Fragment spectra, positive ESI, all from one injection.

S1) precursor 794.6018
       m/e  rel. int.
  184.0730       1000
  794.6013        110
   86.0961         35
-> Likely formula C46H84NO7P ([M+H]+, ion C46H85NO7P+). A better scan would help confirm this. RT 836 s.

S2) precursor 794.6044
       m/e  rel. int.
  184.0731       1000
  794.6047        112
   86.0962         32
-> Likely formula C46H84NO7P ([M+H]+, ion C46H85NO7P+). A better scan would help confirm this. RT 857 s.

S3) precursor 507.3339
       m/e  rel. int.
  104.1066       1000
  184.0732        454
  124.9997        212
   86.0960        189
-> Small ions: 104.1066 C5H14NO+, 86.0960 C5H12N+. Possible markers: 104.1066 (choline). RT 866 s.

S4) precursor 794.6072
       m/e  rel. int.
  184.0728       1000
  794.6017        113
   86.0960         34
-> Likely formula C46H84NO7P ([M+H]+, ion C46H85NO7P+). Class: Glycerophospholipids. A better scan would help confirm this. RT 870 s.

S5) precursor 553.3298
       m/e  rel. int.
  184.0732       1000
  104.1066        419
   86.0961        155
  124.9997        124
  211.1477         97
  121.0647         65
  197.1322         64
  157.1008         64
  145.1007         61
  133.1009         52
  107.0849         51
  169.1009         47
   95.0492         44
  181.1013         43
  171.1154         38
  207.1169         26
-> Small ions: 157.1008 C12H13+, 145.1007 C11H13+, 133.1009 C10H13+, 121.0647 C8H9O+, 107.0849 C8H11+, 104.1066 C5H14NO+, 86.0961 C5H12N+. Possible markers: 104.1066 (choline). RT 932 s.

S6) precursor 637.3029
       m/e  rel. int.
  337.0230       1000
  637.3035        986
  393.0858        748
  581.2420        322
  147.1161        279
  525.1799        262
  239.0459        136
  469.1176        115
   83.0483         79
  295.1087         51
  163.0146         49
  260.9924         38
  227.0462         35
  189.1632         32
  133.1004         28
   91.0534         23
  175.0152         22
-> Tentatively CC(C)(C)c1ccc(OP2(=O)OCC3(CO2)COP(=O)(Oc2ccc(C(C)(C)C)cc2C(C)(C)C)OC3)c(C(C)(C)C)c1 (C33H50O8P2, [M+H]+). RT 990 s.
Peaks:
- 83.0483 = C5H7O+
- 147.1161 = C11H15+
- 163.0146 = C5H8O4P+
- 239.0459 = C11H12O4P+
- 295.1087 = C15H20O4P+
- 393.0858 = C15H23O8P2+
- 469.1176 = C21H27O8P2+
- 525.1799 = C25H35O8P2+
- 581.2420 = C29H43O8P2+ (C4H8 lost)
- 637.3035 = C33H51O8P2+ (precursor)
Structure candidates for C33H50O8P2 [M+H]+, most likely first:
- CC(C)(C)c1ccc(OP2(=O)OCC3(CO2)COP(=O)(Oc2ccc(C(C)(C)C)cc2C(C)(C)C)OC3)c(C(C)(C)C)c1 (0.63)
- none of these (0.37)

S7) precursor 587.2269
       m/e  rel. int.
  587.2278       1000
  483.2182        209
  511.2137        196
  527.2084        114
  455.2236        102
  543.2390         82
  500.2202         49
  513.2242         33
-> Tentative composition C35H31N4O5+. A better scan would help confirm this. RT 1024 s.
Peaks:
- 455.2236 = C31H27N4+
- 483.2182 = C32H27N4O+
- 500.2202 = C34H30NO3+ (CHN3O2 lost)
- 511.2137 = C33H27N4O2+ (C2H4O3 lost)
- 527.2084 = C33H27N4O3+ (C2H4O2 lost)
- 543.2390 = C34H31N4O3+ (CO2 lost)
- 587.2278 = C35H31N4O5+ (precursor)
Structure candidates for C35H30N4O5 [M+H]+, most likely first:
- C=CC1=C(C)c2cc3[nH]c(c(C=CC(=O)O)c3C)c3c4nc(cc5[nH]c(cc1n2)c(C)c5C=C)C(C)=C4C(=O)C3C(=O)OC (0.27)
- none of these (0.73)

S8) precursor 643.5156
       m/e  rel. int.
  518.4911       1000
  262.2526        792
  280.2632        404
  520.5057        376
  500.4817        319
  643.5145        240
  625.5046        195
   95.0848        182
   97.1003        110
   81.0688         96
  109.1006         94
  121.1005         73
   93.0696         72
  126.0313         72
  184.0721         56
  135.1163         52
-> Likely formula C36H71N2O5P ([M+H]+, ion C36H72N2O5P+). RT 1047 s.
Peaks:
- 81.0688 = C6H9+
- 93.0696 = C7H9+
- 95.0848 = C7H11+
- 97.1003 = C7H13+
- 109.1006 = C8H13+
- 121.1005 = C9H13+
- 126.0313 = C2H9NO3P+
- 135.1163 = C10H15+
- 262.2526 = C18H32N+
- 280.2632 = C18H34NO+
- 500.4817 = C34H62NO+
- 518.4911 = C34H64NO2+
- 520.5057 = C34H66NO2+
- 625.5046 = C36H70N2O4P+ (H2O lost)
- 643.5145 = C36H72N2O5P+ (precursor)
Structure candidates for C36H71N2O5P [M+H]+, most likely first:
- CCCCCCCCCC=CCCC=CC(O)C(COP(=O)(O)CCN)NC(=O)CCCCCCCCCCCCCCC (0.57)
- none of these (0.43)

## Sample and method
Organism: Orbicella faveolata
Mass spectrometer: impact II
Preparation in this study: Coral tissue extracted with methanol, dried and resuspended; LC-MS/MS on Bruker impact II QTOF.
This injection: setting: Looe; time: Fall; health: healthy (SCTLD absent); material: coral tissue extract
Project: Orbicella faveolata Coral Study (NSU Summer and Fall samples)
